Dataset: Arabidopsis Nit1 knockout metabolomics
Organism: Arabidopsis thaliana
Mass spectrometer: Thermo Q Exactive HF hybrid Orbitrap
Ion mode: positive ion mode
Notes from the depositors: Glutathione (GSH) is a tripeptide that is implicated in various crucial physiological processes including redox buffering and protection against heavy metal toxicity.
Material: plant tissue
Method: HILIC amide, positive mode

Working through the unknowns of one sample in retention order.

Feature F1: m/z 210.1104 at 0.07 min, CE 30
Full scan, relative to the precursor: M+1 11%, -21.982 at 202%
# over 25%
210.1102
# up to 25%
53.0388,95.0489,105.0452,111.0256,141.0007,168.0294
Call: Composition C9H17NNaO3+; not identified further. Another ion of the same compound would help confirm this.

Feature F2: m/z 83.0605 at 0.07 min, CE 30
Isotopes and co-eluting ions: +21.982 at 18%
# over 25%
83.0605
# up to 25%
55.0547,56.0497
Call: Ion C4H7N2+, likely [M+H]+ of C4H6N2; structure open.

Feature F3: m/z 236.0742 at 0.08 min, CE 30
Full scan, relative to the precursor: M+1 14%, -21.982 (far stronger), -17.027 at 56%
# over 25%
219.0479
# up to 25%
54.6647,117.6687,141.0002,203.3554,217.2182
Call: Likely Diphenylsulfone, O=S(=O)(c1ccccc1)c1ccccc1 or a close isomer (C12H10O2S, [M+NH4]+).
Candidates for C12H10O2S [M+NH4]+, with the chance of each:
- 45% Diphenylsulfone, O=S(=O)(c1ccccc1)c1ccccc1
- 55% other
Annotated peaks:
- 141.0002 C6H5O2S+ (loss of C6H9N)
- 219.0479 C12H11O2S+ (loss of NH3)

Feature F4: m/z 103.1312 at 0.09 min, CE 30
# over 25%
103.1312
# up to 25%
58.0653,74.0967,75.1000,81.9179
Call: Composition C6H16N+; not identified further. The selected precursor is its M+1 isotope peak.

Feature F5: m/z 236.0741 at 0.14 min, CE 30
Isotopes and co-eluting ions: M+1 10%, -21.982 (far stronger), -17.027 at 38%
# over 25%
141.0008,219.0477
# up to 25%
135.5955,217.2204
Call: Tentative composition C12H14NO2S+.
Annotated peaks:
- 141.0008 C6H5O2S+ (loss of C6H9N)
- 219.0477 C12H11O2S+ (loss of NH3)

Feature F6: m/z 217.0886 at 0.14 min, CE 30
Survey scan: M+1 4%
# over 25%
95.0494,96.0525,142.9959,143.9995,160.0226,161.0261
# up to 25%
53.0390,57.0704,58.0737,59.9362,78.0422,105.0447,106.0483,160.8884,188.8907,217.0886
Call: Likely magnesium adduct ion: MgC4H16N3O4Na+.

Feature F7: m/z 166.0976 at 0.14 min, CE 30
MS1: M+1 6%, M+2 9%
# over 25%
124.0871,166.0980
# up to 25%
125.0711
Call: Ion C8H12N3O+, likely [M+H]+ of C8H11N3O; structure open. Class: Organonitrogen compounds.
Candidates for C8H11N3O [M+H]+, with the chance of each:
- 5% N-(4,6-dimethylpyrimidin-2-yl)acetamide, CC(=O)Nc1nc(C)cc(C)n1
- 5% N-(2,5-dimethylpyrimidin-4-yl)acetamide, CC(=O)Nc1nc(C)ncc1C (in silico)
- 90% other
Annotated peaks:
- 124.0871 C6H10N3+ (loss of C2H2O)
- 125.0711 C6H9N2O+ (loss of C2H3N)
- 166.0980 C8H12N3O+ precursor

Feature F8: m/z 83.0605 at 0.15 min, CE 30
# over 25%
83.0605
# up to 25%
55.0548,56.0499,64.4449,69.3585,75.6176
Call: Ion C4H7N2+, likely [M+H]+ of C4H6N2; structure open.

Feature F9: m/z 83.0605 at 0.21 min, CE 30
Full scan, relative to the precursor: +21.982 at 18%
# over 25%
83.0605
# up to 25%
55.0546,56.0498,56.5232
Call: Ion C4H7N2+, likely [M+H]+ of C4H6N2; structure open.

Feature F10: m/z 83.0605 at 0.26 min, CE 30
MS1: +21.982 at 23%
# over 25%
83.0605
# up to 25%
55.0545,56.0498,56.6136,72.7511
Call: Ion C4H7N2+, likely [M+H]+ of C4H6N2; structure open.

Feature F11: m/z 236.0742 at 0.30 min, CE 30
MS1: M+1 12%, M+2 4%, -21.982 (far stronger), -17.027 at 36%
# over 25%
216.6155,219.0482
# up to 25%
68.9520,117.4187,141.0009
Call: Composition C12H14NO2S+; not identified further.
Annotated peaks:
- 141.0009 C6H5O2S+ (loss of C6H9N)
- 219.0482 C12H11O2S+ (loss of NH3)

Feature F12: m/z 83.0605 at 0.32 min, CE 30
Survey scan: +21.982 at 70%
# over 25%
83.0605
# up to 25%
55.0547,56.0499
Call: Ion C4H7N2+, likely [M+H]+ of C4H6N2; structure open.

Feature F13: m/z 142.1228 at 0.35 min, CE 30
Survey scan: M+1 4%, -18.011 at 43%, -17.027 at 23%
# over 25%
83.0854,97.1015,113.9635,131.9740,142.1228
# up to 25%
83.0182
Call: Composition C8H16NO+; not identified further. Some main peaks are unassigned, so the spectrum may be mixed.

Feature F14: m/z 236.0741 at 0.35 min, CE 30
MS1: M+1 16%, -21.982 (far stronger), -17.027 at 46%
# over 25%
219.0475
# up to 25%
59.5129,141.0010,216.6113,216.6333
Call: C12H10O2S, seen as [M+NH4]+; assigned to Diphenylsulfone, O=S(=O)(c1ccccc1)c1ccccc1. Class: Benzene and substituted derivatives.
Candidates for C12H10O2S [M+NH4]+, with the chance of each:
- 95% Diphenylsulfone, O=S(=O)(c1ccccc1)c1ccccc1
- 5% other
Annotated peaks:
- 141.0010 C6H5O2S+ (loss of C6H9N)
- 219.0475 C12H11O2S+ (loss of NH3)

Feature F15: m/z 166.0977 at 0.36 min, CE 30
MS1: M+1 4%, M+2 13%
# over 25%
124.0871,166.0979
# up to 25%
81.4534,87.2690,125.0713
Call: Ion C8H12N3O+, likely [M+H]+ of C8H11N3O; structure open.
Annotated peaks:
- 124.0871 C6H10N3+ (loss of C2H2O)
- 125.0713 C6H9N2O+ (loss of C2H3N)
- 166.0979 C8H12N3O+ precursor

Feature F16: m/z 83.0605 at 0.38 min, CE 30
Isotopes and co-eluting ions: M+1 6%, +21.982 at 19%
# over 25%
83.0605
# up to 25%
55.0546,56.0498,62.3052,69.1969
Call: Ion C4H7N2+, likely [M+H]+ of C4H6N2; structure open.

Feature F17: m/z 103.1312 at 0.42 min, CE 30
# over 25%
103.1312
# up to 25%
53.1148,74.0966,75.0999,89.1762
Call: Composition C6H16N+; not identified further. The selected precursor is its M+1 isotope peak.

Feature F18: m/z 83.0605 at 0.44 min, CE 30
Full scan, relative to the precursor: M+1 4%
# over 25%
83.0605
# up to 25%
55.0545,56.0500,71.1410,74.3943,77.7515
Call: Ion C4H7N2+, likely [M+H]+ of C4H6N2; structure open.

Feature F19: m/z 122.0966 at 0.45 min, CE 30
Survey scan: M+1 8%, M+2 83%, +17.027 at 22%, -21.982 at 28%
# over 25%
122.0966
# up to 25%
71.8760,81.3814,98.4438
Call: Composition C8H12N+; not identified further. A better scan would help confirm this.
